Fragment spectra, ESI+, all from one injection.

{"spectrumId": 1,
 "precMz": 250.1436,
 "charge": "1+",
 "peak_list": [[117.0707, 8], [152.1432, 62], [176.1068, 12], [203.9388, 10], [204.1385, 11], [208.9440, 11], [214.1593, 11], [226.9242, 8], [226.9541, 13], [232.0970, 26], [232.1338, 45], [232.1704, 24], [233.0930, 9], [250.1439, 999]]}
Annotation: By mass alone: 152.1432 C10H18N+, 117.0707 C9H9+. Retention time: 1.9 min.

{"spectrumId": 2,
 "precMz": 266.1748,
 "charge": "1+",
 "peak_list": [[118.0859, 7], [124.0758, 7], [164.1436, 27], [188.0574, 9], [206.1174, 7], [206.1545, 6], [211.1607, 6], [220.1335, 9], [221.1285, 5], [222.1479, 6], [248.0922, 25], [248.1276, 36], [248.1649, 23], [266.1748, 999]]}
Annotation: By mass alone: 164.1436 C11H18N+, 118.0859 C5H12NO2+. Retention time: 2.0 min.

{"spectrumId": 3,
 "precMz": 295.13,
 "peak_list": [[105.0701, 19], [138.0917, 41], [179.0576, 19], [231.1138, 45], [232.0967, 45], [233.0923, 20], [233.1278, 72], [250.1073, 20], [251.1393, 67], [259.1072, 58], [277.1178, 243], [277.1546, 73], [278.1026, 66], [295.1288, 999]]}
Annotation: By mass alone: 138.0917 C8H12NO+, 105.0701 C8H9+. Retention time: 2.2 min.

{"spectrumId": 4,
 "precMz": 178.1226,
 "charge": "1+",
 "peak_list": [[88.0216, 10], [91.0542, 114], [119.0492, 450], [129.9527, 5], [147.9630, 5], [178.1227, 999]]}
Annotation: By mass alone: 91.0542 C7H7+. Retention time: 1.8 min.

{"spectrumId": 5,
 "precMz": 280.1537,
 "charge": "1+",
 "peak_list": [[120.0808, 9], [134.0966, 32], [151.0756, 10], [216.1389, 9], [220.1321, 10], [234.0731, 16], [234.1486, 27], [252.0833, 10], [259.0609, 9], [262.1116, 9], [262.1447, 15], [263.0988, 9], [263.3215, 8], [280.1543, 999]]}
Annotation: By mass alone: 134.0966 C9H12N+, 120.0808 C8H10N+. Retention time: 1.8 min.

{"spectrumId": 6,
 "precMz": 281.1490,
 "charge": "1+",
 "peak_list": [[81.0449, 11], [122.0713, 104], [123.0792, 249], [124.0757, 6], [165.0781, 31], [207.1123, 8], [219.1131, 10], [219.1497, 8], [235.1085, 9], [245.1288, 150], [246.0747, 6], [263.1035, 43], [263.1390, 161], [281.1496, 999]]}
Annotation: By mass alone: 122.0713 C6H8N3+. Retention time: 2.0 min.

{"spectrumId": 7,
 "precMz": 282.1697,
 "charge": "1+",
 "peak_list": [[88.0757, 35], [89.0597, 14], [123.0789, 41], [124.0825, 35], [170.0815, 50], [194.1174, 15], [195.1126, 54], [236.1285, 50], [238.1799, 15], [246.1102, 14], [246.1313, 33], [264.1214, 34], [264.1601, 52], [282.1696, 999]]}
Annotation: By mass alone: 170.0815 C8H12NO3+, 89.0597 C4H9O2+, 88.0757 C4H10NO+. Retention time: 2.0 min.

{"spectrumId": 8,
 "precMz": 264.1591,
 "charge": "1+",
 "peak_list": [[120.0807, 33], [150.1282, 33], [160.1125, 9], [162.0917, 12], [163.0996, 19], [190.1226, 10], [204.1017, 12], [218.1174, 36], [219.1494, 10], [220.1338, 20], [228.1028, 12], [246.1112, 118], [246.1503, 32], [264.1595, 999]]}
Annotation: By mass alone: 160.1125 C11H14N+, 150.1282 C10H16N+, 120.0807 C8H10N+. Retention time: 2.2 min.

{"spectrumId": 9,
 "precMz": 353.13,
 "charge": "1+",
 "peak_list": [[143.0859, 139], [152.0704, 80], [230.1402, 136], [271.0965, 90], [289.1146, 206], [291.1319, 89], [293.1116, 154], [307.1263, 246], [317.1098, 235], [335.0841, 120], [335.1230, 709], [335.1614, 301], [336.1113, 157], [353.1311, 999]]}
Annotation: Reads as metal adduct ion. Confidence 0.63. Retention time: 2.2 min.

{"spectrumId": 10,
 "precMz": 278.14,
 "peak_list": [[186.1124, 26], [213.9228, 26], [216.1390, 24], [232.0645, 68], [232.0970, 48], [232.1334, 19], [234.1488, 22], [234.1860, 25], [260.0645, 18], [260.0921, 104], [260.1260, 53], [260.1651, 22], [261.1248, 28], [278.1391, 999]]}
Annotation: Unassigned. Retention time: 2.2 min.

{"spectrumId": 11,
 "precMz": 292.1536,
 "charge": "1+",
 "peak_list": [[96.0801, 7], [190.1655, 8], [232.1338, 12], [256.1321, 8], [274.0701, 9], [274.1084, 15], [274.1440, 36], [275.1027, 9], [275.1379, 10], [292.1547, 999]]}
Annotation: By mass alone: 96.0801 C6H10N+. Retention time: 1.8 min.

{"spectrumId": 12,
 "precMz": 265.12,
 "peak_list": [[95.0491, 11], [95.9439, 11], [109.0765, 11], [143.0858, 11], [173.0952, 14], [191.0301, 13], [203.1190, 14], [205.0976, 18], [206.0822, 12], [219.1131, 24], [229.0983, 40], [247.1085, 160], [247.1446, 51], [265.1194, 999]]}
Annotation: By mass alone: 143.0858 C11H11+, 109.0765 C6H9N2+. Retention time: 1.9 min.

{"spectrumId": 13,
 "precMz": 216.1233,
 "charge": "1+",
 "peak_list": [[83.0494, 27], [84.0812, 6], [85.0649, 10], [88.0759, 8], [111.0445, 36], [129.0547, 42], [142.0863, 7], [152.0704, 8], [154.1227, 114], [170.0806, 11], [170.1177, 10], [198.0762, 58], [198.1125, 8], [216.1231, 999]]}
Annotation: By mass alone: 111.0445 C6H7O2+, 88.0759 C4H10NO+, 84.0812 C5H10N+, 83.0494 C5H7O+. Retention time: 2.3 min.

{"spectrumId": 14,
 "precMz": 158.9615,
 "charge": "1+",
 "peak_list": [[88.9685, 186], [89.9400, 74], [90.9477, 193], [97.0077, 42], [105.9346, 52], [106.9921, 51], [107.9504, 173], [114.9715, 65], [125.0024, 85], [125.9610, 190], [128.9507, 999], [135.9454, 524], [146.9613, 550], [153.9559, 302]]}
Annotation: Reads as inorganic or metal-containing ion. Confidence 0.80. Retention time: 1.9 min.

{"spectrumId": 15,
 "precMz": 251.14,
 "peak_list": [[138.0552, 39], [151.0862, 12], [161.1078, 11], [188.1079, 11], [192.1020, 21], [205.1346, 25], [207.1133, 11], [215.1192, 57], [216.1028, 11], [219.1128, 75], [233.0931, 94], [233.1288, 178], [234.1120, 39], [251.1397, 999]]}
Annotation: By mass alone: 161.1078 C10H13N2+, 138.0552 C7H8NO2+. Retention time: 2.3 min.

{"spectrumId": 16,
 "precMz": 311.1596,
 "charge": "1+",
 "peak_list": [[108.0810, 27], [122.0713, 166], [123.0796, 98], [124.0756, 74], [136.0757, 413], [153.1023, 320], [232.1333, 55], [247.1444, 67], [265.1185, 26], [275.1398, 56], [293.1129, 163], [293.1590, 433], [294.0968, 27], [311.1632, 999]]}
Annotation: Reads as metal adduct ion. Confidence 0.55. Retention time: 2.0 min.

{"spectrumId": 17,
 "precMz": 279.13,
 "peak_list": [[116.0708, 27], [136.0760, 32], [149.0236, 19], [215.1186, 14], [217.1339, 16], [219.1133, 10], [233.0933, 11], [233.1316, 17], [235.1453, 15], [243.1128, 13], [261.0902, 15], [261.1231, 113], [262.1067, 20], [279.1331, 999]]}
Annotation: By mass alone: 136.0760 C8H10NO+, 116.0708 C5H10NO2+. Retention time: 2.2 min.

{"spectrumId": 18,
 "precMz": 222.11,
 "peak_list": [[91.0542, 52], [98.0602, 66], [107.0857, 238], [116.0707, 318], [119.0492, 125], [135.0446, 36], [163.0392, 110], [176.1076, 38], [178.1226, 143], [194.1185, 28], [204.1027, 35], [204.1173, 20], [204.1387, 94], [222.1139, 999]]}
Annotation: By mass alone: 116.0707 C5H10NO2+, 107.0857 C8H11+, 98.0602 C5H8NO+. Retention time: 2.2 min.

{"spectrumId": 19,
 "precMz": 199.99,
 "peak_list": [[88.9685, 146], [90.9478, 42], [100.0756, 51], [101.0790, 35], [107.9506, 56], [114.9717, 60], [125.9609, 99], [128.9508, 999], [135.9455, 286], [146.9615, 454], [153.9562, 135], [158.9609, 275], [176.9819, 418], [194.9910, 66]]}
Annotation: Reads as inorganic or metal-containing ion. Confidence 0.80. Retention time: 1.8 min.

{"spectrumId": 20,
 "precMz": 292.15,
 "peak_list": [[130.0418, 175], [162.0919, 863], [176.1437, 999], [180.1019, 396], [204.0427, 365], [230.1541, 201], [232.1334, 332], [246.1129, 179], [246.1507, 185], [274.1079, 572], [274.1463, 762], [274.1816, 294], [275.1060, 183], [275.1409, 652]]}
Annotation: Not annotated. Retention time: 2.3 min.

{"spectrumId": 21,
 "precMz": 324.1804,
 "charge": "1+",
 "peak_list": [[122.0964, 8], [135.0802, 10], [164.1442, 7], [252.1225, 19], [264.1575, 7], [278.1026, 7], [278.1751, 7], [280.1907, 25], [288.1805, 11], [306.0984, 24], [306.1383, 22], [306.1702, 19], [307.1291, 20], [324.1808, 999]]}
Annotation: By mass alone: 164.1442 C11H18N+, 122.0964 C8H12N+. Retention time: 2.0 min.

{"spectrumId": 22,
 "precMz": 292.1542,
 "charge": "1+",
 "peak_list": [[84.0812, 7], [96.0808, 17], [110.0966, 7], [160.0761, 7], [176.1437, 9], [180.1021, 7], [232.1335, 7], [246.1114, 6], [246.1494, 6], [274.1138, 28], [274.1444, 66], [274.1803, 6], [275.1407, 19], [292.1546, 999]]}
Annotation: By mass alone: 110.0966 C7H12N+, 96.0808 C6H10N+, 84.0812 C5H10N+. Retention time: 2.2 min.

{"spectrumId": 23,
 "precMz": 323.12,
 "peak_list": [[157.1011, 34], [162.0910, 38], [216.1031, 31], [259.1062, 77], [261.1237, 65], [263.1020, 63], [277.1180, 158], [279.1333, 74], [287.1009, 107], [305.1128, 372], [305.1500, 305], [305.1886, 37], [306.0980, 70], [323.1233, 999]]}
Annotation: By mass alone: 157.1011 C12H13+. Retention time: 2.3 min.

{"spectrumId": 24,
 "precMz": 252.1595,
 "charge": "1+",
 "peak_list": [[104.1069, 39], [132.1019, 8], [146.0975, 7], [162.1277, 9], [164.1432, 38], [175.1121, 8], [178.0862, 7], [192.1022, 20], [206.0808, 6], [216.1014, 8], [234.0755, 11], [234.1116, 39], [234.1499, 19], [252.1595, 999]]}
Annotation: By mass alone: 164.1432 C11H18N+, 162.1277 C11H16N+, 146.0975 C10H12N+, 104.1069 C5H14NO+. Retention time: 2.0 min.

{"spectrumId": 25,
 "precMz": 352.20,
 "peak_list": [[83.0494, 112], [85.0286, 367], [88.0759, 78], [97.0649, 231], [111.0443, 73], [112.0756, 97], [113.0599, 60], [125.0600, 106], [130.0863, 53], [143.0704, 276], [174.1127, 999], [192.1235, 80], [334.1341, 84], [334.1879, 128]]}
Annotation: By mass alone: 125.0600 C7H9O2+, 113.0599 C6H9O2+, 111.0443 C6H7O2+, 97.0649 C6H9O+, 88.0759 C4H10NO+, 85.0286 C4H5O2+, 83.0494 C5H7O+. Retention time: 2.4 min.

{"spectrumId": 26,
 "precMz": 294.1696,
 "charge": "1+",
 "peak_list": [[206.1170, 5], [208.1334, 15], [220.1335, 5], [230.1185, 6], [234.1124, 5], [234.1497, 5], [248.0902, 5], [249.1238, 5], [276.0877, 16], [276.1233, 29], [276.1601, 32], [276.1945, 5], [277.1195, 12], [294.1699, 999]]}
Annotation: Unassigned. Retention time: 2.3 min.

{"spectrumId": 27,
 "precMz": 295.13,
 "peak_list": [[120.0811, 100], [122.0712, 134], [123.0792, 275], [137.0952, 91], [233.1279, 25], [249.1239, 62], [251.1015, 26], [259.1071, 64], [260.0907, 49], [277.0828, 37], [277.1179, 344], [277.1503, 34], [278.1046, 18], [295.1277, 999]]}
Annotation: By mass alone: 122.0712 C6H8N3+, 120.0811 C8H10N+. Retention time: 1.9 min.

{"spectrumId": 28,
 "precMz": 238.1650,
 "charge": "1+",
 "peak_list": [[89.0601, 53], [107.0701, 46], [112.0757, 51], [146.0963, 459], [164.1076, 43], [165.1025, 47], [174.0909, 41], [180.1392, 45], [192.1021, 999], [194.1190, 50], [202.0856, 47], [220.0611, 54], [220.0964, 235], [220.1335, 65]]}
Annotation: By mass alone: 89.0601 C4H9O2+. Retention time: 2.1 min.

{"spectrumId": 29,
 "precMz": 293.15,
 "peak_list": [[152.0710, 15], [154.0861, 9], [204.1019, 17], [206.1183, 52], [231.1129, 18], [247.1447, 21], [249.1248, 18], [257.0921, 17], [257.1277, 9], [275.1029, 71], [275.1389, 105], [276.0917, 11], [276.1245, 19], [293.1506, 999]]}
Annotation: By mass alone: 152.0710 C8H10NO2+. Retention time: 2.3 min.

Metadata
Source given for the study: environmental samples
Acquired on: Q Exactive
Study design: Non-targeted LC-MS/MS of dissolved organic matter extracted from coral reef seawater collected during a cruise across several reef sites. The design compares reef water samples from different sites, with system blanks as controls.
Setting: coral reef
Material: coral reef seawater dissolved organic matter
Extract: PPL solid phase extraction
Title: Coral Reef DOM - HRAMP
MassIVE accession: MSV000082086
